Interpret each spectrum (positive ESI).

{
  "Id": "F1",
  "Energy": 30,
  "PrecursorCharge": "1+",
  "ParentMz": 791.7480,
  "msms": [[57.0334, 33, "C3H5O+"], [57.0700, 100, "C4H9+"], [59.0508, 8], [69.0698, 10, "C5H9+"], [71.0854, 94, "C5H11+"], [81.0696, 21, "C6H9+"], [83.0853, 10, "C6H11+"], [85.1011, 63, "C6H13+"], [92.0067, 16], [92.0128, 26], [95.0850, 10, "C7H11+"], [97.1010, 15, "C7H13+"], [99.1166, 10, "C7H15+"], [109.1004, 11, "C8H13+"], [149.9339, 9], [238.9016, 10], [360.8270, 11], [535.5100, 22], [537.5243, 12, "C35H69O3+"], [549.4857, 23, "C35H65O4+"]]
}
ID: Ion formula probably C51H99O5+. tR 1604 s.

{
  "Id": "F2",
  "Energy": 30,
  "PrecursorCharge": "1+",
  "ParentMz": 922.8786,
  "msms": [[71.0853, 3], [74.0962, 2], [85.1010, 6, "C6H13+"], [88.1118, 86], [92.0096, 3], [102.1276, 100]]
}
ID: Ion formula probably C58H116NO6+. tR 1605 s.

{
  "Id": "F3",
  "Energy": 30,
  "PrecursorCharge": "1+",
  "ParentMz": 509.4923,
  "msms": [[57.0336, 38, "C3H5O+"], [57.0700, 100, "C4H9+"], [69.0700, 4, "C5H9+"], [71.0853, 92, "C5H11+"], [81.0697, 7, "C6H9+"], [85.1010, 59, "C6H13+"], [92.0128, 13], [93.0363, 10], [95.0853, 7, "C7H11+"], [121.0094, 6], [189.9499, 6], [190.0544, 5], [234.9646, 5], [236.9263, 5], [281.2538, 5], [439.7420, 6], [503.2613, 5]]
}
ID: Ion formula probably C33H65O3+. tR 1608 s.

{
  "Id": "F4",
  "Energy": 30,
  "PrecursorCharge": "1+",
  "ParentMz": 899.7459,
  "msms": [[71.0853, 53, "C5H11+"], [85.1011, 34, "C6H13+"], [92.0101, 100], [188.0462, 24], [208.7694, 26], [317.9532, 31], [570.8699, 25]]
}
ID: Ion formula probably C55H104KO6+. tR 1609 s.

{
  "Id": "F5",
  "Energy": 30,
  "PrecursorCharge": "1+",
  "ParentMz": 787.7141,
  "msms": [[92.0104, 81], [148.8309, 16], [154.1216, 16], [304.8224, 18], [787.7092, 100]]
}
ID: Ion formula probably C49H96NaO5+. tR 1610 s.

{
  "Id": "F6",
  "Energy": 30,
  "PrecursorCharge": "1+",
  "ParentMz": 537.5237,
  "msms": [[55.0544, 5, "C4H7+"], [57.0336, 35, "C3H5O+"], [57.0700, 100, "C4H9+"], [69.0698, 5, "C5H9+"], [71.0854, 92, "C5H11+"], [75.0261, 4], [81.0694, 7, "C6H9+"], [83.0853, 10, "C6H11+"], [85.1010, 60, "C6H13+"], [92.0079, 9], [92.0138, 6], [93.0364, 9], [95.0856, 10, "C7H11+"], [97.1015, 5, "C7H13+"], [99.1166, 4], [109.1010, 7, "C8H13+"], [123.1167, 5, "C9H15+"], [214.1792, 3], [282.2789, 6], [481.0073, 4], [482.8733, 4], [523.6117, 3]]
}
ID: Ion formula probably C35H69O3+. tR 1611 s.

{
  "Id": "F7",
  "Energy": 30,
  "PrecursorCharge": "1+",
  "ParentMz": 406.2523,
  "msms": [[91.0548, 1, "C7H7+"], [92.0095, 2], [119.0854, 2, "C9H11+"], [154.9656, 1], [196.1120, 2, "C14H14N+"], [378.3058, 1], [391.2246, 1], [406.2512, 100, "C30H32N+ precursor"]]
}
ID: [M+H]+ of C30H31N; best candidate, uncertain: diAMS, CC(C)(c1ccccc1)c1ccc(Nc2ccc(C(C)(C)c3ccccc3)cc2)cc1. Likely class: Benzene and substituted derivatives. tR 1614 s.
Candidates for C30H31N [M+H]+, with the chance of each: diAMS, CC(C)(c1ccccc1)c1ccc(Nc2ccc(C(C)(C)c3ccccc3)cc2)cc1: 0.68 | other: 0.32

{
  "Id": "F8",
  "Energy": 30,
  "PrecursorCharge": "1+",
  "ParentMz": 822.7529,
  "msms": [[57.0337, 32, "C3H5O+"], [57.0699, 84, "C4H9+"], [67.0540, 14, "C5H7+"], [69.0698, 37, "C5H9+"], [71.0854, 100, "C5H11+"], [81.0696, 36, "C6H9+"], [83.0852, 37, "C6H11+"], [85.1010, 64, "C6H13+"], [92.0064, 8], [92.0128, 14], [93.0700, 10, "C7H9+"], [95.0851, 35, "C7H11+"], [97.1011, 38, "C7H13+"], [109.1010, 22, "C8H13+"], [111.1171, 9, "C8H15+"], [123.1166, 9, "C9H15+"], [135.1166, 8, "C10H15+"], [239.2351, 10], [535.5037, 14], [549.4924, 51], [551.5161, 20], [563.5028, 8, "C36H67O4+"]]
}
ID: Ion formula probably C51H100NO6+. tR 1615 s.

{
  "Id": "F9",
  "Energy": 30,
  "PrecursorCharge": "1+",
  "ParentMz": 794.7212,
  "msms": [[57.0699, 97, "C4H9+"], [69.0698, 46, "C5H9+"], [71.0855, 71, "C5H11+"], [81.0696, 53, "C6H9+"], [83.0852, 51, "C6H11+"], [85.1011, 70, "C6H13+"], [92.0099, 35], [95.0853, 78, "C7H11+"], [97.1010, 35, "C7H13+"], [109.1010, 48, "C8H13+"], [123.1164, 34, "C9H15+"], [240.2682, 35, "C16H34N+"], [521.4536, 49, "C33H61O4+"], [537.4792, 100]]
}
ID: Composition C49H96NO6+; not identified further. Likely class: Glycerolipids. tR 1615 s.

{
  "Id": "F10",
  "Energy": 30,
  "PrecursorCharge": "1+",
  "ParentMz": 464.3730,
  "msms": [[57.0700, 3], [74.0964, 100, "C4H12N+"], [149.0231, 3]]
}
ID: Ion formula probably C28H50NO4+. tR 1615 s.

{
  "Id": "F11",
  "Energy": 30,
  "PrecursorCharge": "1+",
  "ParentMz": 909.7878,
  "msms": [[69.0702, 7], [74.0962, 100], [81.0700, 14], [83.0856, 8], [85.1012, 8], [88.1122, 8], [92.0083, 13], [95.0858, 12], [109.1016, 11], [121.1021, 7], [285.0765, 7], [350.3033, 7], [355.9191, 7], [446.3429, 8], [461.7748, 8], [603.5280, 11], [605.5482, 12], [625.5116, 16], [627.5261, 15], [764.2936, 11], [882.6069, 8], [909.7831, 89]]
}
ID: Composition C57H106NaO6+; not identified further. Another ion of the same compound would help confirm this. tR 1617 s.

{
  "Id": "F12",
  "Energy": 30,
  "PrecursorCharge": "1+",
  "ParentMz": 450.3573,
  "msms": [[60.0808, 100, "C3H10N+"], [92.0067, 3], [92.0129, 2], [149.0231, 10, "C8H5O3+"]]
}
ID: Composition C27H48NO4+; not identified further. A better scan would help confirm this. tR 1617 s.

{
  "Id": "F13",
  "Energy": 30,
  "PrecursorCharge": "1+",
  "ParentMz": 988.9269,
  "msms": [[84.9858, 4], [85.1007, 5, "C6H13+"], [92.0095, 17], [102.1276, 100], [340.7260, 5], [489.3891, 6], [508.1016, 6], [931.5110, 5], [953.9677, 5]]
}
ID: Ion formula probably C63H122NO6+. tR 1618 s.

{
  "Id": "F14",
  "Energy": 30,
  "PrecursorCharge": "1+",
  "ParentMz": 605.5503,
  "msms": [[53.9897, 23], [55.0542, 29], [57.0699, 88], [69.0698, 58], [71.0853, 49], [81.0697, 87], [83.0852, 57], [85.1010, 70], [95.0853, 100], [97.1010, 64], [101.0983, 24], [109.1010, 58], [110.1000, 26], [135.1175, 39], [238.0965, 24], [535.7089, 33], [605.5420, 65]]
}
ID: Candidate ion formulas, none certain: C39H73O4+ (72% of fragment height). If C39H73O4+: main product ions: 109.1010 C8H13+, 97.1010 C7H13+, 95.0853 C7H11+, 85.1010 C6H13+, 83.0852 C6H11+, 81.0697 C6H9+, 71.0853 C5H11+, 69.0698 C5H9+, 57.0699 C4H9+, 55.0542 C4H7+. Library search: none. tR 1618 s.

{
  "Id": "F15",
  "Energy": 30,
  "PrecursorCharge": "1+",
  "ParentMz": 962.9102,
  "msms": [[85.1012, 6, "C6H13+"], [88.1118, 6], [92.0109, 4], [102.1276, 100]]
}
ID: Ion formula probably C61H120NO6+. tR 1621 s.

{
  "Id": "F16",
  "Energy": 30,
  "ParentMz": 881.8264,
  "msms": [[67.0542, 27, "C5H7+"], [69.0698, 41, "C5H9+"], [71.0853, 65, "C5H11+"], [81.0697, 79, "C6H9+"], [82.0732, 24], [83.0853, 43, "C6H11+"], [85.1011, 53, "C6H13+"], [92.0077, 36], [92.0138, 24], [95.0854, 98, "C7H11+"], [96.0887, 27], [97.1010, 50, "C7H13+"], [109.1010, 47, "C8H13+"], [123.1165, 28, "C9H15+"], [578.5205, 42], [579.5289, 90], [580.5314, 100], [581.5452, 68], [582.5429, 54, "C36H72NO4+"], [606.5522, 36], [607.5560, 93], [608.5613, 67, "C38H74NO4+"]]
}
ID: Composition C54H109N2O6+; not identified further. Another ion of the same compound would help confirm this. tR 1622 s.

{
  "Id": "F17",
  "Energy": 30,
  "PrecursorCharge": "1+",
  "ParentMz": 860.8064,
  "msms": [[67.0542, 19, "C5H7+"], [69.0702, 21, "C5H9+"], [71.0855, 36, "C5H11+"], [81.0699, 45, "C6H9+"], [83.0856, 42, "C6H11+"], [85.1011, 24, "C6H13+"], [92.0095, 31], [95.0857, 72, "C7H11+"], [97.1015, 33, "C7H13+"], [109.1011, 34, "C8H13+"], [121.1011, 26, "C9H13+"], [265.2518, 23, "C18H33O+"], [354.8708, 22], [446.0347, 25], [577.5178, 62, "C37H69O4+"], [603.5356, 100], [693.3548, 25], [695.1334, 24]]
}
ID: Ion formula probably C55H106NO5+. The call may need more than this one scan. tR 1622 s.

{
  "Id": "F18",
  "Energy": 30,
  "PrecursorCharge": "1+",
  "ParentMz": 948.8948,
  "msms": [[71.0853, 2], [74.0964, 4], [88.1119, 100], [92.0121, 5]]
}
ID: Ion formula probably C60H118NO6+. tR 1624 s.

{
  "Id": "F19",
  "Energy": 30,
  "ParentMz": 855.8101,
  "msms": [[67.0542, 25, "C5H7+"], [71.0853, 66, "C5H11+"], [81.0698, 33, "C6H9+"], [83.0850, 18, "C6H11+"], [85.1010, 56, "C6H13+"], [95.0853, 72, "C7H11+"], [97.1011, 42, "C7H13+"], [109.1010, 32, "C8H13+"], [110.1044, 18], [123.1164, 24, "C9H15+"], [188.9966, 20], [298.1357, 15], [552.5102, 21], [553.5083, 48], [554.5096, 46], [580.5374, 55], [581.5420, 100], [582.5399, 56], [615.3069, 20]]
}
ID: Composition C52H107N2O6+; not identified further. Another ion of the same compound would help confirm this. tR 1624 s.

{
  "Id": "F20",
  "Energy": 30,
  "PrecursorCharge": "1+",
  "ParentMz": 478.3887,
  "msms": [[88.1118, 100, "C5H14N+"]]
}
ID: Ion formula probably C29H52NO4+. tR 1626 s.

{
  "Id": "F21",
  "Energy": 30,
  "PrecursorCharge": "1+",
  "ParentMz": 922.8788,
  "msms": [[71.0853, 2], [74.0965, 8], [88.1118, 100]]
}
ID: Ion formula probably C58H116NO6+. tR 1626 s.

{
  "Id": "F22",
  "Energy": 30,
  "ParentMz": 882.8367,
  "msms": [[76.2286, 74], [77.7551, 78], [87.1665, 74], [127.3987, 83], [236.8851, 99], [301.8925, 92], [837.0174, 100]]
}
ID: Ion formula probably C55H110NO6+. What was isolated is the M+2 isotope of that ion. tR 1626 s.

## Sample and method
Organism: Mus musculus
Mass spectrometer: Thermo Q Exactive Orbitrap
Run details: time: 96 h; material: differentiated adipocytes (cultured cells); strain: 3T3-L1; dose: 100 uM; genotype: wild type; treatment: branched-chain fatty acid mix (iso-FA 16:0, iso-FA 17:0, anteiso-FA 17:0)
Data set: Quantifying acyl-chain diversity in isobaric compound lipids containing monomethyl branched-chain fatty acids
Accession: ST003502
